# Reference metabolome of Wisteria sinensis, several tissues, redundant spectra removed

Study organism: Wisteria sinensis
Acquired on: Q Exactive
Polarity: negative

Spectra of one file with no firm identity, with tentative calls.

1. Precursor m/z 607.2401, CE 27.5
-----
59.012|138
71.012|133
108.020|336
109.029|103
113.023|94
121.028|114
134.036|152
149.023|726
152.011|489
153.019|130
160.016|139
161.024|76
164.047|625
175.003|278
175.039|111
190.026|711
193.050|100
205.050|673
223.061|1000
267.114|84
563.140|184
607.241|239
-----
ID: Fragments with one fitting formula: 108.020 C4H2N3O-. Candidate ion formulas, none certain: C31H35N4O9- (score 0.11, explains 91%).

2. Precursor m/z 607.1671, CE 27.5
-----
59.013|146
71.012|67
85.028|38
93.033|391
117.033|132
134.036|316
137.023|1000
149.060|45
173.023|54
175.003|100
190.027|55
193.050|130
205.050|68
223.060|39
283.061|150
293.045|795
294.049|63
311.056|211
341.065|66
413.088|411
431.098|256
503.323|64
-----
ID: The ion is C28H31O15-.

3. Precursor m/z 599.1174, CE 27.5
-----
59.013|30
71.012|21
268.037|32
269.045|1000 <C15H9O5->
270.049|72
563.141|139 <C26H27O14- loss of HCl>
564.144|24
-----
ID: [M+Cl]- of C26H28O14; a weak lead is Apiin, O=c1cc(-c2ccc(O)cc2)oc2cc(OC3OC(CO)C(O)C(O)C3OC3OCC(O)(CO)C3O)cc(O)c12 or something close to it.
Possible structures for C26H28O14 [M+Cl]- (probability): Apiin, O=c1cc(-c2ccc(O)cc2)oc2cc(OC3OC(CO)C(O)C(O)C3OC3OCC(O)(CO)C3O)cc(O)c12, p=0.48; not listed, p=0.52
